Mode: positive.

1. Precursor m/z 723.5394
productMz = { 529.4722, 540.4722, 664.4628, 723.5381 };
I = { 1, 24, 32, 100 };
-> Ion formula C39H77N2NaO6P+; adduct and structure open. RT = 5.3 min

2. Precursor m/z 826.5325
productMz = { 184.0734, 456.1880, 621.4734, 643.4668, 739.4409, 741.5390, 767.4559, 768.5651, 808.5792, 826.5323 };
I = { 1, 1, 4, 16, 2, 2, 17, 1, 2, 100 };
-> Ion formula C46H78NNaO8P+; adduct and structure open. RT = 5.6 min

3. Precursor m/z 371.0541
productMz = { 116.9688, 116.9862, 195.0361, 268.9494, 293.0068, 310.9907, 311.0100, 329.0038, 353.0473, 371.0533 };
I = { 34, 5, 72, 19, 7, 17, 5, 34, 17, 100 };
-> Reads as metal adduct ion. A better scan would help confirm this. RT = 5.1 min

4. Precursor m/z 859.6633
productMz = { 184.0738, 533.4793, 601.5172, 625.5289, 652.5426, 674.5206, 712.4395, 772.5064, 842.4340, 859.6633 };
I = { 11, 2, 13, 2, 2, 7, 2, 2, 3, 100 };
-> Ion formula probably C51H92N2O6P+. A better scan would help confirm this. RT = 5.6 min

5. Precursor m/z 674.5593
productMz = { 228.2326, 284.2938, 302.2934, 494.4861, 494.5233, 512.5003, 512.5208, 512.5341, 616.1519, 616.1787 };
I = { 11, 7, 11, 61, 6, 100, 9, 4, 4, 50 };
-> Ion formula C38H76NO8+; adduct and structure open. RT = 5.8 min

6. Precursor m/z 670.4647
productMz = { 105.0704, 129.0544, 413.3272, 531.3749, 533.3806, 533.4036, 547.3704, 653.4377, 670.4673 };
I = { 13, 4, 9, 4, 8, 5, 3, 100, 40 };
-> Tentatively CCCCCCCCCCCCCCCCCC(=O)OCC(O)C1OC(c2ccc(C)cc2)OC2COC(c3ccc(C)cc3)OC21 or a related isomer (C40H60O7, [M+NH4]+). RT = 5.8 min.
Structure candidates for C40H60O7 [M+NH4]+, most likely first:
  CCCCCCCCCCCCCCCCCC(=O)OCC(O)C1OC(c2ccc(C)cc2)OC2COC(c3ccc(C)cc3)OC21, p=0.59
  none of these, p=0.41
Fragment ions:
  m/z 105.0704 C8H9+
  m/z 413.3272 C24H45O5+
  m/z 533.3806 C32H53O6+ (C8H11NO lost)
  m/z 653.4377 C40H61O7+ (NH3 lost)
  m/z 670.4673 C40H64NO7+ precursor

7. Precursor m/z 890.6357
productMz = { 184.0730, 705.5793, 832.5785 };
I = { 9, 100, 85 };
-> Tentatively the lipid SHexCer 42:1;O3 (C48H93NO12S, [M+H-H2O]+). A better scan would help confirm this. RT = 6.2 min.
Fragment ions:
  m/z 705.5793 C47H77O4+ (CH15NO7S lost)
  m/z 832.5785 C45H84O11S+•

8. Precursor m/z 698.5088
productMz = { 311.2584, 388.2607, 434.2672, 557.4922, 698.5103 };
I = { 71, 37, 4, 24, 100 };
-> Tentatively the lipid PE O-34:4 (C39H72NO7P, [M+H]+). RT = 6.2 min.
Fragment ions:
  m/z 311.2584 C19H35O3+
  m/z 388.2607 C20H39NO4P+
  m/z 434.2672 C21H41NO6P+
  m/z 557.4922 C37H65O3+ (C2H8NO4P lost)
  m/z 698.5103 C39H73NO7P+ precursor

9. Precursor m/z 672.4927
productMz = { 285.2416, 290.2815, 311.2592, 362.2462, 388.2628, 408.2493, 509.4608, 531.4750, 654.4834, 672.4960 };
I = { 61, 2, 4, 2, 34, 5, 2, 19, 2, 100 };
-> Tentatively the lipid PE O-32:3 (C37H70NO7P, [M+H]+). RT = 6.1 min.
Fragment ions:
  m/z 285.2416 C17H33O3+
  m/z 311.2592 C19H35O3+
  m/z 388.2628 C20H39NO4P+
  m/z 408.2493 C19H39NO6P+
  m/z 531.4750 C35H63O3+ (C2H8NO4P lost)
  m/z 672.4960 C37H71NO7P+ precursor

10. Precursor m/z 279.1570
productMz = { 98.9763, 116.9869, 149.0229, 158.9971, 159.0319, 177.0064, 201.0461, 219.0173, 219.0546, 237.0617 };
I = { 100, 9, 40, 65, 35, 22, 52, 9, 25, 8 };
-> Probably not a sample metabolite as such: calcium adduct ion, CaC10H27N2O4+. RT = 5.1 min

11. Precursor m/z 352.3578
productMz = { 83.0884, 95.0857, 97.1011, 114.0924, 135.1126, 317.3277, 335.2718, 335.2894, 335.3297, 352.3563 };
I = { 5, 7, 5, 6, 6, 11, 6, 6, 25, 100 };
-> Ion formula probably C23H46NO+. A better scan would help confirm this. RT = 5.0 min

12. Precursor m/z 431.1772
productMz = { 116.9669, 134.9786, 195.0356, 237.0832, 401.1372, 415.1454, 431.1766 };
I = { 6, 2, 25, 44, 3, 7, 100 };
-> Ion formula probably C26H27N2O2S+. RT = 5.0 min.
Structure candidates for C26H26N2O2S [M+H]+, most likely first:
  CC(C)(C)c1ccc2oc(-c3ccc(-c4nc5cc(C(C)(C)C)ccc5o4)s3)nc2c1, p=0.46
  CC1(C)CCN2CCC(C)(C)c3c2c1cc1cc(-c2nc4ccccc4s2)c(=O)oc31, p=0.08
  none of these, p=0.46
Fragment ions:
  m/z 195.0356 C9H9NO2S+•
  m/z 237.0832 C12H15NO2S+•
  m/z 415.1454 C25H23N2O2S+ (CH4 lost)
  m/z 431.1766 C26H27N2O2S+ precursor

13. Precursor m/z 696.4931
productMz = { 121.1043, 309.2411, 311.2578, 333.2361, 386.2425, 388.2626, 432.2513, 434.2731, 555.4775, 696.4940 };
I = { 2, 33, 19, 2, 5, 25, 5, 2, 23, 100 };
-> Likely the lipid PE O-34:5 (C39H70NO7P, [M+H]+). RT = 5.9 min.
Fragment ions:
  m/z 309.2411 C19H33O3+
  m/z 311.2578 C19H35O3+
  m/z 388.2626 C20H39NO4P+
  m/z 432.2513 C21H39NO6P+
  m/z 555.4775 C37H63O3+ (C2H8NO4P lost)
  m/z 696.4940 C39H71NO7P+ precursor

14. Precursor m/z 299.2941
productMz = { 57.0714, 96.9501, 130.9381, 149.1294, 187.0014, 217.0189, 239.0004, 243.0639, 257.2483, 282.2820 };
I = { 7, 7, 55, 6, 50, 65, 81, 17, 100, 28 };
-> Tentatively Isopropyl palmitate, CCCCCCCCCCCCCCCC(=O)OC(C)C or a related isomer (C19H38O2, [M+H]+). Some main peaks are unassigned, so the spectrum may be mixed. RT = 5.6 min

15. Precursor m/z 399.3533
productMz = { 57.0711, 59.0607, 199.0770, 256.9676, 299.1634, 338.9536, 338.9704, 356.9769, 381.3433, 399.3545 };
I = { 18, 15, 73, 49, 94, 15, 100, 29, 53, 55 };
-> Losses from the precursor: H2O to 381.3433. By mass alone: 59.0607 C2H7N2+. No formula scored well. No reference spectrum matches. RT = 5.0 min

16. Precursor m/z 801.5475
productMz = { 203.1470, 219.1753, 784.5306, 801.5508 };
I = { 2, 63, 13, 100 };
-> [M+NH4]+ of C48H69N3O6; best candidate, uncertain: Irganox 3114, CC(C)(C)c1cc(Cn2c(=O)n(Cc3cc(C(C)(C)C)c(O)c(C(C)(C)C)c3)c(=O)n(Cc3cc(C(C)(C)C)c(O)c(C(C)(C)C)c3)c2=O)cc(C(C)(C)C)c1O. RT = 5.8 min.
Structure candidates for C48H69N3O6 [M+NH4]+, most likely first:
  Irganox 3114, CC(C)(C)c1cc(Cn2c(=O)n(Cc3cc(C(C)(C)C)c(O)c(C(C)(C)C)c3)c(=O)n(Cc3cc(C(C)(C)C)c(O)c(C(C)(C)C)c3)c2=O)cc(C(C)(C)C)c1O, p=0.64
  none of these, p=0.36
Fragment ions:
  m/z 219.1753 C15H23O+
  m/z 784.5306 C48H70N3O6+ (NH3 lost)
  m/z 801.5508 C48H73N4O6+ precursor

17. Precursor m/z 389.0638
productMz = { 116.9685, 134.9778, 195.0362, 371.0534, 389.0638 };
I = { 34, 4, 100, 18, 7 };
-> The ion at 195.0362 would be the monomer if this is a proton-bound dimer. No formula scored well. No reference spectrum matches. RT = 5.1 min

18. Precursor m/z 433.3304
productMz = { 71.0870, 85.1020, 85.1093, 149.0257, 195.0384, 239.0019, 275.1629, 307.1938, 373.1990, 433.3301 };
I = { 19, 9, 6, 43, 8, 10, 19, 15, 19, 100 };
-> Likely formula C27H44O4 ([M+H]+, ion C27H45O4+). RT = 5.1 min

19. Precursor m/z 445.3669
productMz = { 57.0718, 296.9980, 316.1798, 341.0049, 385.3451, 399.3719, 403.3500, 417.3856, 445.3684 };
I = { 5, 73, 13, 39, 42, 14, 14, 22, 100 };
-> Ion formula probably C29H49O3+. A better scan would help confirm this. RT = 5.0 min

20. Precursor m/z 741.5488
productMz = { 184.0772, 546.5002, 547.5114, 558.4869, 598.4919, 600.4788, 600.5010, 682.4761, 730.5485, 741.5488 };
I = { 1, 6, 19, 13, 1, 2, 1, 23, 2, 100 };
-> Likely formula C39H79N2O7P ([M+Na]+, ion C39H79N2NaO7P+). Likely class: Sphingolipids. RT = 5.6 min.
Fragment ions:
  m/z 598.4919 C33H70NNaO4P+ (C6H9NO3 lost)
  m/z 682.4761 C36H70NNaO7P+ (C3H9N lost)
  m/z 741.5488 C39H79N2NaO7P+ precursor

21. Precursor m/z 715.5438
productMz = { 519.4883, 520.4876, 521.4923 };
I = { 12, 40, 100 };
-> Candidate ion formulas, none certain: C39H75N2O9+ (score 0.16, explains 81%). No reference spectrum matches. RT = 5.3 min

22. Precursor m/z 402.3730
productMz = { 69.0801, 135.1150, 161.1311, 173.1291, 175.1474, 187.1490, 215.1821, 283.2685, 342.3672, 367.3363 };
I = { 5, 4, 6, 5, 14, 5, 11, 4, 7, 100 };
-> Ion formula probably C27H48NO+. RT = 5.5 min.
Fragment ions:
  m/z 175.1474 C13H19+
  m/z 187.1490 C14H19+
  m/z 367.3363 C27H43+ (H2O + NH3 lost)

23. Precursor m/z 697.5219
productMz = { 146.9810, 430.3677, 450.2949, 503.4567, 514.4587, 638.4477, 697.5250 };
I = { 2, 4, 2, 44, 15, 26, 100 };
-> Likely formula C37H75N2O6P ([M+Na]+, ion C37H75N2NaO6P+). Likely class: Sphingolipids. RT = 5.2 min.
Fragment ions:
  m/z 430.3677 C26H49NNaO2+
  m/z 450.2949 C20H46NNaO6P+
  m/z 514.4587 C32H61NNaO2+ (C5H14NO4P lost)
  m/z 697.5250 C37H75N2NaO6P+ precursor

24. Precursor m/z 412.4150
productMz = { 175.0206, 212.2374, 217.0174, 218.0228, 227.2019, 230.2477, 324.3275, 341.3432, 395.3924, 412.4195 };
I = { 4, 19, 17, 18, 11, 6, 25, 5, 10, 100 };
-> Losses from the precursor: NH3 to 395.3924. No formula scored well. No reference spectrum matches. RT = 5.7 min

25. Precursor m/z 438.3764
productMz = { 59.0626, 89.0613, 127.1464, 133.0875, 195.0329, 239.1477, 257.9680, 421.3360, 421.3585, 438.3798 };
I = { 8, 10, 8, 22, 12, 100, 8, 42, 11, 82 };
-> Ion formula probably C23H52NO6+. RT = 5.0 min.
Structure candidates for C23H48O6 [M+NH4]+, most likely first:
  2-[2-[2-[2-(2-tridecoxyethoxy)ethoxy]ethoxy]ethoxy]ethanol, CCCCCCCCCCCCCOCCOCCOCCOCCOCCO, p=0.20
  none of these, p=0.80
Fragment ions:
  m/z 239.1477 C10H23O6+ (C13H29N lost)
  m/z 438.3798 C23H52NO6+ precursor

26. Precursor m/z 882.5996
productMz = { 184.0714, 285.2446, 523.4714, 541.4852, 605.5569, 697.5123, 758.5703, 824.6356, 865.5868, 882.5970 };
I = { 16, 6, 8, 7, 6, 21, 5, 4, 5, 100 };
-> Ion formula C52H85NO8P+; adduct and structure open. A better scan would help confirm this. RT = 6.2 min

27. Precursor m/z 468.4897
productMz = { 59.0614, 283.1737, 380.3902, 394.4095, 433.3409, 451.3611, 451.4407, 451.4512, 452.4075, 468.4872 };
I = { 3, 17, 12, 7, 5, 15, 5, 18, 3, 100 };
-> By mass alone: 59.0614 C2H7N2+. No formula scored well. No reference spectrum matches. RT = 5.7 min

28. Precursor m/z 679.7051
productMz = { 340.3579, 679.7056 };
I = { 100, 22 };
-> Ion formula probably C44H91N2O2+. RT = 5.4 min.
Fragment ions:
  m/z 340.3579 C22H46NO+
  m/z 679.7056 C44H91N2O2+ precursor

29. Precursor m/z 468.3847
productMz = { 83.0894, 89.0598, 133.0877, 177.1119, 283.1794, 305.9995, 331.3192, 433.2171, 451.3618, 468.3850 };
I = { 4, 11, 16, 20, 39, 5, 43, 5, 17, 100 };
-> Losses from the precursor: NH3 to 451.3618. By mass alone: 89.0598 C4H9O2+. No formula scored well. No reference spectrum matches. RT = 5.1 min

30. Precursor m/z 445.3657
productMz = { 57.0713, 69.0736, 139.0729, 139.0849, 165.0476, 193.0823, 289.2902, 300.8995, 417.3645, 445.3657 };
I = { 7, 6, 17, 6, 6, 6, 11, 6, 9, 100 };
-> Ion formula C29H49O3+; adduct and structure open. A better scan would help confirm this. RT = 6.0 min

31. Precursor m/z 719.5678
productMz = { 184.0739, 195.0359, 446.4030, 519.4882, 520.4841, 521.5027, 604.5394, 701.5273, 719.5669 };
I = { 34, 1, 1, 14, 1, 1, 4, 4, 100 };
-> Candidate ion formulas, none certain: C39H80N2O7P+ (score 0.34, explains 89%). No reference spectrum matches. RT = 5.3 min

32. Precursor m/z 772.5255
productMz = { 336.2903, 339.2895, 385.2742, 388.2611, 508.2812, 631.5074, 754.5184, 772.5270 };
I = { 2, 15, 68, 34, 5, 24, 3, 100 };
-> Likely the lipid PE O-40:9 (C45H74NO7P, [M+H]+). RT = 6.3 min.
Fragment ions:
  m/z 339.2895 C21H39O3+
  m/z 388.2611 C20H39NO4P+
  m/z 508.2812 C27H43NO6P+
  m/z 754.5184 C45H73NO6P+ (H2O lost)
  m/z 772.5270 C45H75NO7P+ precursor

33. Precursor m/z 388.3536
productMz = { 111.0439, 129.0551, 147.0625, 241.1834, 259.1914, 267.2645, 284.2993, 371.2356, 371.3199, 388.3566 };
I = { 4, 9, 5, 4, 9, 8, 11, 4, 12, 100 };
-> Ion formula C24H47NNaO+; adduct and structure open. Another ion of the same compound would help confirm this. RT = 5.5 min

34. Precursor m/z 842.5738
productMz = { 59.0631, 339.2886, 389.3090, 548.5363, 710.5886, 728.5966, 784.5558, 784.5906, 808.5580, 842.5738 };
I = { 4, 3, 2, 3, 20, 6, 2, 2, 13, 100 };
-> Ion formula probably C50H76N5O6+. Another ion of the same compound would help confirm this. RT = 5.8 min.
Fragment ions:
  m/z 339.2886 C21H39O3+
  m/z 389.3090 C28H39N+•
  m/z 728.5966 C47H76N4O2+•
  m/z 784.5906 C49H76N4O4+•
  m/z 842.5738 C50H76N5O6+ precursor

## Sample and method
Source: Mus musculus
This injection: material: Sciatic Nerve; genotype: db/db diabetic; method: positive ion mode; health: diabetic
Data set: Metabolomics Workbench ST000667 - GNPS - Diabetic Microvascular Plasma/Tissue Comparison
